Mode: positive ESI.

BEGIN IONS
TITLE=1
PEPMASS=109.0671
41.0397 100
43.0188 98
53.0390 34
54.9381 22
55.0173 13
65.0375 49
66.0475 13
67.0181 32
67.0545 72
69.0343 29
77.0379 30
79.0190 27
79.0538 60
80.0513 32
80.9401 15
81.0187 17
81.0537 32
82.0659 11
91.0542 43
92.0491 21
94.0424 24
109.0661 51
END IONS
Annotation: Low-mass fragments fit 53.0390 C4H5+.

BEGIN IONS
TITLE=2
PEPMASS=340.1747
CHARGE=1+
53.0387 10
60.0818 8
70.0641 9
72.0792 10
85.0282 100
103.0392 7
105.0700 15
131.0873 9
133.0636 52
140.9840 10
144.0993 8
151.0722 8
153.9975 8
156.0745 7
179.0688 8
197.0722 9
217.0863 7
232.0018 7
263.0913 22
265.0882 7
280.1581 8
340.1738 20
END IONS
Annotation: Low-mass fragments fit 105.0700 C8H9+, 103.0392 C4H7O3+, 85.0282 C4H5O2+, 53.0387 C4H5+.

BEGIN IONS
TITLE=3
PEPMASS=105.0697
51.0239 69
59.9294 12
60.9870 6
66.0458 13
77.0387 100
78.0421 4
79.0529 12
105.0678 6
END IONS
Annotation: Tentative composition C8H9+. The call may need more than this one scan. Estimated probability 0.78.
Annotated peaks: 77.0387 C6H5+ (C2H4 lost)

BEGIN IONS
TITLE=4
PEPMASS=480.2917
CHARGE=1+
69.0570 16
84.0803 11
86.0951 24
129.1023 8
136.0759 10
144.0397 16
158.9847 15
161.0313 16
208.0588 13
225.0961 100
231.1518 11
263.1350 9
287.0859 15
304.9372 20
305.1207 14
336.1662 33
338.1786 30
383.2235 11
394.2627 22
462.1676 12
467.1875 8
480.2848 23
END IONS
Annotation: Low-mass fragments fit 136.0759 C8H10NO+, 129.1023 C6H13N2O+, 84.0803 C5H10N+.

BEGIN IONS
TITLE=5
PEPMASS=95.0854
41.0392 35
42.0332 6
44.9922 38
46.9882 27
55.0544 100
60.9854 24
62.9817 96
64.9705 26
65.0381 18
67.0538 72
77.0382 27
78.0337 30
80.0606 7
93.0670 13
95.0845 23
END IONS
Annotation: Tentative composition C7H11+. The call may need more than this one scan.

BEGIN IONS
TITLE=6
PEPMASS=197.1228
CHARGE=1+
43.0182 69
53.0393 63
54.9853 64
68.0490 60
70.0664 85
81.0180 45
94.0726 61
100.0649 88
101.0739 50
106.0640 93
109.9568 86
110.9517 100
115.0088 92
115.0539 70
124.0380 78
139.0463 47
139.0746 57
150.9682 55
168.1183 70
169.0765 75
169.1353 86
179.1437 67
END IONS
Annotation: Unassigned.

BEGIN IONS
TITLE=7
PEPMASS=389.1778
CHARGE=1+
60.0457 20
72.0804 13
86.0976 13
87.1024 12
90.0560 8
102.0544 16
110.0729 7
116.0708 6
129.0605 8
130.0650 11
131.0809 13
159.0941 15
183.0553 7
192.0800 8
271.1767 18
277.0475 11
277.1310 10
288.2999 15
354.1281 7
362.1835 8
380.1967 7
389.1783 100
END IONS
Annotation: Low-mass fragments fit 131.0809 C5H11N2O2+, 130.0650 C9H8N+, 116.0708 C5H10NO2+, 102.0544 C4H8NO2+, 72.0804 C4H10N+.

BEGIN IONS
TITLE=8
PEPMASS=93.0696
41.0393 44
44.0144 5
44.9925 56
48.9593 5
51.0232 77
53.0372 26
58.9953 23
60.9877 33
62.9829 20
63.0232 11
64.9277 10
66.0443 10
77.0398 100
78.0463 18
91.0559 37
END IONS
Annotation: Tentative composition C7H9+. The call may need more than this one scan.

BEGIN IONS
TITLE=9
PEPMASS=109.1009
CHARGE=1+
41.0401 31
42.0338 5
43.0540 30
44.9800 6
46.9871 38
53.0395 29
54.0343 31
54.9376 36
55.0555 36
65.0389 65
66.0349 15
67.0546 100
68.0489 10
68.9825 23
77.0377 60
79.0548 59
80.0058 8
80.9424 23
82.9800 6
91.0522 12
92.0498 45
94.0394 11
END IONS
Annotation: Tentative composition C8H13+. The call may need more than this one scan.

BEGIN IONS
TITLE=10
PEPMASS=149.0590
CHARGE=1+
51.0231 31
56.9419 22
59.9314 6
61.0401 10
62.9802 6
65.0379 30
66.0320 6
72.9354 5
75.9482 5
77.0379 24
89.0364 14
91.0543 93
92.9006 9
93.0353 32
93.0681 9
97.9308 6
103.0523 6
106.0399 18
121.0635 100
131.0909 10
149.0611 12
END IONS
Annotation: Neutral losses: CO to 121.0635. Low-mass fragments fit 106.0399 C5H4N3+, 91.0543 C7H7+, 51.0231 C4H3+.

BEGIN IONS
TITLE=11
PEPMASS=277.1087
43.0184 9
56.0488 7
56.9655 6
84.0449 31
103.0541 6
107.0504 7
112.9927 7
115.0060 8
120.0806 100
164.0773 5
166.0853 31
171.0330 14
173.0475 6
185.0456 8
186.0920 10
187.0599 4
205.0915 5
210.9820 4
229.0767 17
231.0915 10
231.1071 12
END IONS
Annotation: Low-mass fragments fit 120.0806 C8H10N+, 103.0541 C8H7+.

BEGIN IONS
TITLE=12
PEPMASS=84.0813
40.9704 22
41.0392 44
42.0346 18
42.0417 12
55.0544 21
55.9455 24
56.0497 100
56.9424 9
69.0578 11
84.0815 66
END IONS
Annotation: Ion C5H10N+, likely [M+H]+ of C5H9N; structure open. Estimated probability 0.85.
Annotated peaks: 84.0815 C5H10N+ (precursor) | 56.0497 C3H6N+ (C2H4 lost) | 55.0544 C4H7+ (CH3N lost) | 42.0346 C2H4N+ (C3H6 lost) | 41.0392 C3H5+ (C2H5N lost)
Possible structures for C5H9N [M+H]+ (probability): 22% Pentanenitrile, CCCCC#N | 8% 1,2,3,6-Tetrahydropyridine, C1=CCNCC1 | 3% Tetrahydropyridine, C1=CNCCC1 | 67% other

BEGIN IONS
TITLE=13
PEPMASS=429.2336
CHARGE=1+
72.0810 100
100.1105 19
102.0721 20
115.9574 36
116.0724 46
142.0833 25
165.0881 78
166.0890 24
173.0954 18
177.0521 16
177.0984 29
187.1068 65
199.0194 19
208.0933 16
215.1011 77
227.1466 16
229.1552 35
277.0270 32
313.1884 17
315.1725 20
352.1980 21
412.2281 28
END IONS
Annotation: Low-mass fragments fit 173.0954 C12H13O+, 72.0810 C4H10N+.

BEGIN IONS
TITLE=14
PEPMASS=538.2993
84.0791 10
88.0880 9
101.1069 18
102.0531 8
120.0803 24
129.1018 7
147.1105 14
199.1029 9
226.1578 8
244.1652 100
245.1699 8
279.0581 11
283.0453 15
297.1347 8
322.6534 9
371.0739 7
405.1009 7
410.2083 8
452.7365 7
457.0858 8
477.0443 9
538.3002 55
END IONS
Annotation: Low-mass fragments fit 129.1018 C6H13N2O+, 120.0803 C8H10N+, 101.1069 C5H13N2+.

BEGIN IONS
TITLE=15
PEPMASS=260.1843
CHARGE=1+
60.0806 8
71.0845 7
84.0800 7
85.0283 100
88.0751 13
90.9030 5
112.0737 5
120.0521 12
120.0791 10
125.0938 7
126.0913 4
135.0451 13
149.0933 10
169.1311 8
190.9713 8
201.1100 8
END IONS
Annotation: Low-mass fragments fit 88.0751 C4H10NO+, 85.0283 C4H5O2+, 60.0806 C3H10N+.

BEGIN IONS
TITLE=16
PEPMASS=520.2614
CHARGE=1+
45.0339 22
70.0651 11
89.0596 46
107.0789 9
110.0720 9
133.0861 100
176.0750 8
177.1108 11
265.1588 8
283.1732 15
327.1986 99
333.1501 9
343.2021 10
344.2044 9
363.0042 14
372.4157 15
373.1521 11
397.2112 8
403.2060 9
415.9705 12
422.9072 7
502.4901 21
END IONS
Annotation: Low-mass fragments fit 133.0861 C6H13O3+, 89.0596 C4H9O2+, 70.0651 C4H8N+, 45.0339 C2H5O+.

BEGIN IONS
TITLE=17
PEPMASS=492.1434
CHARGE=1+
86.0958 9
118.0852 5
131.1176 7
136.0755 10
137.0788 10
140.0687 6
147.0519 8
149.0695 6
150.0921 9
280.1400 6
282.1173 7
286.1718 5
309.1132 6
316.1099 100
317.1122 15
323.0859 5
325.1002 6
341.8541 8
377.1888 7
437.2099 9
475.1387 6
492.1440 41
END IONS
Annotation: Neutral losses: C6H8O6 to 316.1099. Low-mass fragments fit 136.0755 C8H10NO+, 131.1176 C6H15N2O+, 86.0958 C5H12N+.

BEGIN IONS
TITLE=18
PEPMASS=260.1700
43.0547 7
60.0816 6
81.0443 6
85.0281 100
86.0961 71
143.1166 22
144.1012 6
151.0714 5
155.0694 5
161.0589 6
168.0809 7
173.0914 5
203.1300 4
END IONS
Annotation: Low-mass fragments fit 173.0914 C7H13N2O3+, 81.0443 C4H5N2+.

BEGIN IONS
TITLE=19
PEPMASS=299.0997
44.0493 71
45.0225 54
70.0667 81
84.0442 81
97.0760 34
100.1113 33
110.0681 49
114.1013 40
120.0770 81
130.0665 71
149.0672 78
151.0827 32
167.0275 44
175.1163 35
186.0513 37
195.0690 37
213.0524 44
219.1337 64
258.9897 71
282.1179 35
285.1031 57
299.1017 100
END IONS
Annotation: Neutral losses: HPO3 to 219.1337. Low-mass fragments fit 97.0760 C5H9N2+, 84.0442 C4H6NO+, 44.0493 C2H6N+.

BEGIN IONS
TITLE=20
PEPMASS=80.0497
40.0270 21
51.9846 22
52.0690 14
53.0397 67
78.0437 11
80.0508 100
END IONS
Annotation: Tentative composition C5H6N+.

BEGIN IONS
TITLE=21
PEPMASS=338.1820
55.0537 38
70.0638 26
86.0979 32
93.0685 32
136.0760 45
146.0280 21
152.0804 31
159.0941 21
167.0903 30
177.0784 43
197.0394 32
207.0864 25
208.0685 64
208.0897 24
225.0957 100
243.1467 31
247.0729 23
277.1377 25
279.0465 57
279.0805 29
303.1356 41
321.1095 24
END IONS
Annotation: Low-mass fragments fit 55.0537 C4H7+.

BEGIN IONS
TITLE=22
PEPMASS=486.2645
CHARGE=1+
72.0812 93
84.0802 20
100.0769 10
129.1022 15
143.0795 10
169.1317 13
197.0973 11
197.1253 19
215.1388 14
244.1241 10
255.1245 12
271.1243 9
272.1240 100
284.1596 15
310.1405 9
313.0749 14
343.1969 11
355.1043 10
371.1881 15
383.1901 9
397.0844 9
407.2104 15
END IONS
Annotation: Low-mass fragments fit 129.1022 C6H13N2O+, 84.0802 C5H10N+.

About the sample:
Source: Homo sapiens
MS platform: 6545 Q-TOF LC/MS
Data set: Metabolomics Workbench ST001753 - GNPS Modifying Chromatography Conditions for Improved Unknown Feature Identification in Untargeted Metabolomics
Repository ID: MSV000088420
